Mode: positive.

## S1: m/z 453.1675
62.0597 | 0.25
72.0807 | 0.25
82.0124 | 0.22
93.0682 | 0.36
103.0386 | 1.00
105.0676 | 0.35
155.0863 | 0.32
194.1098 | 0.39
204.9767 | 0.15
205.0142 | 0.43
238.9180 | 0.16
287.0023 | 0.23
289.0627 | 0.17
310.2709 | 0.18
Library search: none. No formula scored well. By mass alone: 155.0863 C12H11+, 103.0386 C4H7O3+, 72.0807 C4H10N+, 62.0597 C2H8NO+. Retention 131 s.

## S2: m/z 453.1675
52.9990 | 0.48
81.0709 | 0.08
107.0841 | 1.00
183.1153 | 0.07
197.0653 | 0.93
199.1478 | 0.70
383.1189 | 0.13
Tentative composition C24H30KO6+. Another ion of the same compound would help confirm this. Retention 133 s.

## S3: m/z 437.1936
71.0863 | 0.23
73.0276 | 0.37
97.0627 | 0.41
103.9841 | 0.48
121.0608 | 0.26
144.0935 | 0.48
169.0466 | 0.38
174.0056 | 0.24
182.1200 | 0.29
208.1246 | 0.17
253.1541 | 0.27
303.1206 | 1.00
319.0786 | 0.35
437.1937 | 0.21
[M+Na]+ of C24H30O6; a weak lead is Dimethyldibenzylidene sorbitol, Cc1ccc(C2OC3COC(c4ccc(C)c(C)c4)OC3C(C(O)CO)O2)cc1C or something close to it. A better scan would help confirm this. Confidence 0.51. Retention 133 s.
Possible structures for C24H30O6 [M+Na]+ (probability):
  Dimethyldibenzylidene sorbitol, Cc1ccc(C2OC3COC(c4ccc(C)c(C)c4)OC3C(C(O)CO)O2)cc1C (32%)
  CCc1ccc(C2OC3COC(c4ccc(CC)cc4)OC3C(C(O)CO)O2)cc1 (10%)
  Cc1ccc(C2OC3COC(c4ccc(C)cc4C)OC3C(C(O)CO)O2)c(C)c1 (3%)
  other (55%)

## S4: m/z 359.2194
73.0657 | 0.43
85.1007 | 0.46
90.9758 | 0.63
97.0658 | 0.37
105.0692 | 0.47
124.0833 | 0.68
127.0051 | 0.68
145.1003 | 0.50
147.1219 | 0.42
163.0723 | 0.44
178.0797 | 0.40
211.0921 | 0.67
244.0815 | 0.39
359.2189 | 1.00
Fragments: 145.1003 C11H13+, 105.0692 C8H9+. Likely formula C20H32O4 ([M+Na]+, ion C20H32NaO4+). Much of the strong signal is not assigned to this ion. Retention 135 s.

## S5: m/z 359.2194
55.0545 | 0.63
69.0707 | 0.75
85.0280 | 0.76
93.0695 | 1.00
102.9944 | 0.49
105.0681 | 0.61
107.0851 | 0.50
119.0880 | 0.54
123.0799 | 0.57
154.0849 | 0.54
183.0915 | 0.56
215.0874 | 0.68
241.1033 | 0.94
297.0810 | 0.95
Main product ions: 123.0799 C8H11O+, 107.0851 C8H11+, 93.0695 C7H9+, 85.0280 C4H5O2+, 69.0707 C5H9+, 55.0545 C4H7+. Likely formula C20H32O4 ([M+Na]+, ion C20H32NaO4+). Confidence 0.72. Retention 135 s.
Possible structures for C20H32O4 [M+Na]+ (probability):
  Prostaglandin A1, CCCCCC(O)C=CC1C=CC(=O)C1CCCCCCC(=O)O (17%)
  other (83%)

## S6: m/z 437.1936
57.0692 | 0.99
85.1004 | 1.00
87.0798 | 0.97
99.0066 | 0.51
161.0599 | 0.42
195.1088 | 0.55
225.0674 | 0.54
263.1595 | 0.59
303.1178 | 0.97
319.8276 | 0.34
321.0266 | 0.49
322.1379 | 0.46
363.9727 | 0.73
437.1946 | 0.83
Tentative composition C24H30NaO6+. A better scan would help confirm this. Retention 136 s.

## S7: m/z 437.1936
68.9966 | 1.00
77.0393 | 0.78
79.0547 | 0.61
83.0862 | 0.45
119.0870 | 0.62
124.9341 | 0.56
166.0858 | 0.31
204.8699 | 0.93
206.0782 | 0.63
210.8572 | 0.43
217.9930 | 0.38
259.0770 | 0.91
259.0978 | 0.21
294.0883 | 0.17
Tentative composition C24H30NaO6+. A better scan would help confirm this. Retention 136 s.

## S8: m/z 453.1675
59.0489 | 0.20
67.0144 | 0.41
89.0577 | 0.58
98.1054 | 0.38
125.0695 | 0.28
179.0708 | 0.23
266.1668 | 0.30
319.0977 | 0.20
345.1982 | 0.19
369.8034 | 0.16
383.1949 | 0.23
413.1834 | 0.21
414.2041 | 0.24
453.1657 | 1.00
Tentative composition C24H30KO6+. Another ion of the same compound would help confirm this. Retention 136 s.

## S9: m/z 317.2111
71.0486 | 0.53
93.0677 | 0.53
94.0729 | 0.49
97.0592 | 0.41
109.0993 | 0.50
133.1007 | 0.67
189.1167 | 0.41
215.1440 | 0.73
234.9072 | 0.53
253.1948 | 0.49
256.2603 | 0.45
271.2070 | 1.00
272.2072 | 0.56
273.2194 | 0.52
Assigned ions: 271.2070 C19H27O+, 215.1440 C15H19O+, 133.1007 C10H13+, 71.0486 C4H7O+. The ion is C20H29O3+. Retention 136 s.

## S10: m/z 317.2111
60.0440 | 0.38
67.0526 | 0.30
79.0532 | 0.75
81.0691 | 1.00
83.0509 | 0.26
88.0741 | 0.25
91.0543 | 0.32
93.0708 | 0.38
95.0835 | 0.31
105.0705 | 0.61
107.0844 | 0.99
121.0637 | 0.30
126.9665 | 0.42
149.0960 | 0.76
Main product ions: 149.0960 C10H13O+, 105.0705 C8H9+, 93.0708 C7H9+, 91.0543 C7H7+, 81.0691 C6H9+, 79.0532 C6H7+. Likely formula C20H28O3 ([M+H]+, ion C20H29O3+). Confidence 0.81. Retention 136 s.
Possible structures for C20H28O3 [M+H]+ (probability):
  Cinerin i, CC=CCC1=C(C)C(OC(=O)C2C(C=C(C)C)C2(C)C)CC1=O (20%)
  other (80%)

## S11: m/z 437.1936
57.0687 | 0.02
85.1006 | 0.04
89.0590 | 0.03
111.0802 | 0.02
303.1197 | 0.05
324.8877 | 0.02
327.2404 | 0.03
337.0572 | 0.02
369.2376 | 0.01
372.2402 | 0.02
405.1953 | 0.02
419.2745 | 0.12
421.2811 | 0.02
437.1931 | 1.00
Tentative composition C24H30NaO6+. A better scan would help confirm this. Retention 137 s.

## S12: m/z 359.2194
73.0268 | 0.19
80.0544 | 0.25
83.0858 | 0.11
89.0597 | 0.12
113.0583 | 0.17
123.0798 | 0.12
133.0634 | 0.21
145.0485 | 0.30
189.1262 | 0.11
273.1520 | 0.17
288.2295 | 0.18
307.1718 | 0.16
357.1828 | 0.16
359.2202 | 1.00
Tentative composition C20H32NaO4+. A better scan would help confirm this. Retention 137 s.

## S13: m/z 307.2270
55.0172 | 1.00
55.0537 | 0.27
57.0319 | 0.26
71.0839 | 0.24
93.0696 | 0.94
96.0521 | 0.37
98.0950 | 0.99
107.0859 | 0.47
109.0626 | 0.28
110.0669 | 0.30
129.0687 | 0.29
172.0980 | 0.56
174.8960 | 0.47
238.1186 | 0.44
Peaks explained: 107.0859 C8H11+, 93.0696 C7H9+, 55.0537 C4H7+, 55.0172 C3H3O+. The ion is C19H31O3+. Much of the strong signal is not assigned to this ion. Retention 138 s.

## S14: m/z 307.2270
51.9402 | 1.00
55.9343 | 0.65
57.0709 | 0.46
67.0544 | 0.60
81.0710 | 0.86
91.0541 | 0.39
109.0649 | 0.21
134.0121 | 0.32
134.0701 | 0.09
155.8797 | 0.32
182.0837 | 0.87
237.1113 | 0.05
The ion is C19H31O3+. A better scan would help confirm this. Much of the strong signal is not assigned to this ion. Retention 138 s.

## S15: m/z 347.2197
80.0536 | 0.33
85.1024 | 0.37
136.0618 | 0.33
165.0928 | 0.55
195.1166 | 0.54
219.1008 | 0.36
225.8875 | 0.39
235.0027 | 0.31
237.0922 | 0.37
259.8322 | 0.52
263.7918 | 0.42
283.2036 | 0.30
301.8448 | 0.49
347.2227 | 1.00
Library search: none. No formula scored well. Losses from the precursor: CH2O2 + H2O to 283.2036. Retention 139 s.

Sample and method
Organism: Tunicata
MS platform: 6545 Q-TOF LC/MS
Study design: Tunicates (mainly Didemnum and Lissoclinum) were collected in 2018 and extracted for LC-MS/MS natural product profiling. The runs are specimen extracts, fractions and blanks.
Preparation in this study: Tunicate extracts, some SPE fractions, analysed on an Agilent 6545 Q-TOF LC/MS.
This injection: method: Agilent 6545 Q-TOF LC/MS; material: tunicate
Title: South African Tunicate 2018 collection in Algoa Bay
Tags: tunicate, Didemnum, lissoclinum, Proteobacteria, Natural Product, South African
